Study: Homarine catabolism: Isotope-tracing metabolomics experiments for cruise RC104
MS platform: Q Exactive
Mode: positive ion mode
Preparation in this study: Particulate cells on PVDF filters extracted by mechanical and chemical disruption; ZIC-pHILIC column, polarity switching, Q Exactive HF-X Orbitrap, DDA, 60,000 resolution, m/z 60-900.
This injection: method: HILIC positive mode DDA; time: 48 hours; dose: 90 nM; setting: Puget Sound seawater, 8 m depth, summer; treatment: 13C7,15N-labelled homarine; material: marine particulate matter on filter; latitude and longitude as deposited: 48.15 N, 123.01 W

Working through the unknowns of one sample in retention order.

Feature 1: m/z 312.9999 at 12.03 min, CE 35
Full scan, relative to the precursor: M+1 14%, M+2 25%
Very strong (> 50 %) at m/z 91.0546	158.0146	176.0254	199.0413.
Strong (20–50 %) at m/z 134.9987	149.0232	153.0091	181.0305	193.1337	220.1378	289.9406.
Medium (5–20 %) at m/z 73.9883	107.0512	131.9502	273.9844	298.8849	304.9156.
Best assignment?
Fragments with one fitting formula: 149.0232 C8H5O3+, 91.0546 C7H7+. Often a marker: 149.0232 (phthalate), 91.0546 (benzyl or tropylium); isomers are possible.

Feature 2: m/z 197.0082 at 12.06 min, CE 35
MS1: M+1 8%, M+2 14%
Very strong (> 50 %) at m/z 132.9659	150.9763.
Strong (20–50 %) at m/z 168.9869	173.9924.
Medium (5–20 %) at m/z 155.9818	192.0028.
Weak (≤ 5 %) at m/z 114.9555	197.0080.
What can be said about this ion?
Likely inorganic or metal-containing ion. Confidence 0.80.

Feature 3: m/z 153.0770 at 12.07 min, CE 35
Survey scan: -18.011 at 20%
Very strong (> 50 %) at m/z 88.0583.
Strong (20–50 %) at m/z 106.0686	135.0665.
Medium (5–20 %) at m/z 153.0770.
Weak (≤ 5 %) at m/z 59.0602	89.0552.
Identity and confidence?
Mass differences fit H2O to 135.0665. Fragments with one fitting formula: 135.0665 C6H7N4+.

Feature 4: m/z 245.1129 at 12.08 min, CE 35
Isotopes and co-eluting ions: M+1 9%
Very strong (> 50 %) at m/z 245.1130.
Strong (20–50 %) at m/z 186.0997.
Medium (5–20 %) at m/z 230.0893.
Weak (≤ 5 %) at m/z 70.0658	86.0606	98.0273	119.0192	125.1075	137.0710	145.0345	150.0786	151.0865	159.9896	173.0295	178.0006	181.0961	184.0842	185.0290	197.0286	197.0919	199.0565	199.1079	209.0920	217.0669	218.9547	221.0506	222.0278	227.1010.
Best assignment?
[M+H]+ of C10H16N2O5, probably Palythine, COC1=C(NCC(=O)O)CC(O)(CO)CC1=N. Likely class: Carboxylic acids and derivatives. Confidence 0.77.
Candidates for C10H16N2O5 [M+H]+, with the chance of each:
Palythine, COC1=C(NCC(=O)O)CC(O)(CO)CC1=N (0.77)
something else (0.23)
Fragment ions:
137.0710 C7H9N2O+
151.0865 C8H11N2O+ (C2H6O4 lost)
197.0919 C9H13N2O3+ (CH4O2 lost)
199.1079 C9H15N2O3+ (CH2O2 lost)
209.0920 C10H13N2O3+ (2 H2O lost)
230.0893 C9H14N2O5+•
245.1130 C10H17N2O5+ (precursor)

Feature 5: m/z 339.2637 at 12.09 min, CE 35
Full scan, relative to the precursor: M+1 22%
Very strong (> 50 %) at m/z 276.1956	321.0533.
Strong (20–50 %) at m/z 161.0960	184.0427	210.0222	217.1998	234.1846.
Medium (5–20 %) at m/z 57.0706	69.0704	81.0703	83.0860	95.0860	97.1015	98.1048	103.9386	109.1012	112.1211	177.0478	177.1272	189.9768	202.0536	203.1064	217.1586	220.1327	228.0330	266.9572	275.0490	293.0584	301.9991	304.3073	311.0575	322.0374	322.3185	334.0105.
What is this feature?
Fragments with one fitting formula: 109.1012 C8H13+, 97.1015 C7H13+, 95.0860 C7H11+, 83.0860 C6H11+, 81.0703 C6H9+, 69.0704 C5H9+.

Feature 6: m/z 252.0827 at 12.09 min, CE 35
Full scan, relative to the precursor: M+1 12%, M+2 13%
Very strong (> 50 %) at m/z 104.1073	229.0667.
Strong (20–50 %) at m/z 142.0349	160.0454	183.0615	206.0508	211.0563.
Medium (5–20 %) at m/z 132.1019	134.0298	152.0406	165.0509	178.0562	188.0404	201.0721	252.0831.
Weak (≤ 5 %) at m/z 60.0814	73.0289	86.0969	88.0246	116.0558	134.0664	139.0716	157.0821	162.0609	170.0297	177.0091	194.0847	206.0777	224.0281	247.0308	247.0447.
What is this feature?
Fragments with one fitting formula: 132.1019 C6H14NO2+.

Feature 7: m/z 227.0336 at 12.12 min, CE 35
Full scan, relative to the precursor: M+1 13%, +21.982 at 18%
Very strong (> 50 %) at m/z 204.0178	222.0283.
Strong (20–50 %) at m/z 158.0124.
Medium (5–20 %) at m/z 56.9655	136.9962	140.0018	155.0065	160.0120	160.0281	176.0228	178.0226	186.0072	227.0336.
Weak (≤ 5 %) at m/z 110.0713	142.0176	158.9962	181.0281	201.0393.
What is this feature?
Likely metal adduct ion. Confidence 0.84.

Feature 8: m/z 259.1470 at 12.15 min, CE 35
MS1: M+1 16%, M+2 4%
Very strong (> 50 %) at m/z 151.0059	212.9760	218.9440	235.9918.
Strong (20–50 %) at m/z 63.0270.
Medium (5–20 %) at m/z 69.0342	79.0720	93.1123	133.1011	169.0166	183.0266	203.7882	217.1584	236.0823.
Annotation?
Fragments with one fitting formula: 133.1011 C10H13+, 69.0342 C4H5O+.

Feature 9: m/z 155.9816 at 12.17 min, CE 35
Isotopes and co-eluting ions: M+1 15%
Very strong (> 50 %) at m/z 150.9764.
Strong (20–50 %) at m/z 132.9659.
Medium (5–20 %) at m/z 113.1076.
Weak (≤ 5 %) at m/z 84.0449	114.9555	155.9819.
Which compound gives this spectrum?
Likely inorganic or metal-containing ion. Confidence 0.80.

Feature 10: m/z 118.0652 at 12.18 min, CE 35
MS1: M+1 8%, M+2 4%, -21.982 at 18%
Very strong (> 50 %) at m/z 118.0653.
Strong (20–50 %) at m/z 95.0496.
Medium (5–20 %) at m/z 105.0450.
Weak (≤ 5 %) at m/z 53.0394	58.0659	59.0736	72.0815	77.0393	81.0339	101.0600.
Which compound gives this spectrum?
Tentative composition C8H8N+.

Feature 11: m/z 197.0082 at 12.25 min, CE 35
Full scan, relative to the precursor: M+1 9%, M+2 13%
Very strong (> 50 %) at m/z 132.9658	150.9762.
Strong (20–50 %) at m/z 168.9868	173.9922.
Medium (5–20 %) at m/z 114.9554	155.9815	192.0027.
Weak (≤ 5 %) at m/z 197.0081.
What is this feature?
Likely inorganic or metal-containing ion. Confidence 0.80.

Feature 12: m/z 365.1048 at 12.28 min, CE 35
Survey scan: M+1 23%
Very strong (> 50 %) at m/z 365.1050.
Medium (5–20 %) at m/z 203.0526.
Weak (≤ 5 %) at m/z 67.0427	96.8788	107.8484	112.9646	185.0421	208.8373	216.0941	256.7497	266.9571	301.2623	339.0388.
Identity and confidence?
Likely formula C12H22O11 ([M+Na]+, ion C12H22NaO11+). Confidence 0.79.
Fragment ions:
185.0421 C6H10NaO5+
203.0526 C6H12NaO6+
365.1050 C12H22NaO11+ (precursor)

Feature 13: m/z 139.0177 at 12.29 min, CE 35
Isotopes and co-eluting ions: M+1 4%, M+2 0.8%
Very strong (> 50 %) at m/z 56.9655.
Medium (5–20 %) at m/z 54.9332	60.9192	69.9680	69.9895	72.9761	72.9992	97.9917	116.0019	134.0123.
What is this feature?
Probably not a sample metabolite as such: calcium adduct ion, CaC4H7N2O+. This scan alone may not settle the call. Confidence 0.90.

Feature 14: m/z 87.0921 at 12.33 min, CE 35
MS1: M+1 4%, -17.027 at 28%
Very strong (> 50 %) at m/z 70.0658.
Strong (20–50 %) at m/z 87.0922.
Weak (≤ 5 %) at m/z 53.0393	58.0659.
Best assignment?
Likely formula C4H10N2 ([M+H]+, ion C4H11N2+). Confidence 0.85.
Candidates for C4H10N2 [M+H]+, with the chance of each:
2-methylprop-1-ene-1,1-diamine, CC(C)=C(N)N (0.11)
1-imino-2-methylpropan-2-amine, CC(C)(N)C=N (0.04)
but-3-ene-1,1-diamine, C=CCC(N)N (0.04)
2-(methylideneamino)propan-2-amine, C=NC(C)(C)N (0.04)
pyrrolidin-3-amine, NC1CCNC1 (0.03)
something else (0.74)
Fragment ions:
70.0658 C4H8N+ (NH3 lost)
87.0922 C4H11N2+ (precursor)

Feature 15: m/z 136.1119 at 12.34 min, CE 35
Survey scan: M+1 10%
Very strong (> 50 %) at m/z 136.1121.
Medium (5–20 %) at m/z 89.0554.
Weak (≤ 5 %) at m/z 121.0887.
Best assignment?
Tentative composition C9H14N+.

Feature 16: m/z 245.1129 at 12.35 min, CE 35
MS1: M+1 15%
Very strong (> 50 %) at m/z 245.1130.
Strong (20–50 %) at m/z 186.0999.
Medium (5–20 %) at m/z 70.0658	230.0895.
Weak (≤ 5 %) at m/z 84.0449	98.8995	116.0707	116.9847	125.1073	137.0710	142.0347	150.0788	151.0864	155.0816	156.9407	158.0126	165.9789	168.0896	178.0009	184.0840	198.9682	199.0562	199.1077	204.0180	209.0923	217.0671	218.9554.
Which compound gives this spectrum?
[M+H]+ of C10H16N2O5, probably palythine, COC1C(=N)CC(O)(CO)CC1=NCC(=O)O. Likely class: Carboxylic acids and derivatives. Confidence 0.79.
Candidates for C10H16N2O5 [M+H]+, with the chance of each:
palythine, COC1C(=N)CC(O)(CO)CC1=NCC(=O)O (0.79)
something else (0.21)
Fragment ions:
70.0658 C4H8N+
125.1073 C7H13N2+
137.0710 C7H9N2O+
150.0788 C8H10N2O+•
151.0864 C8H11N2O+ (C2H6O4 lost)
199.1077 C9H15N2O3+ (CH2O2 lost)
209.0923 C10H13N2O3+ (2 H2O lost)
230.0895 C9H14N2O5+•
245.1130 C10H17N2O5+ (precursor)
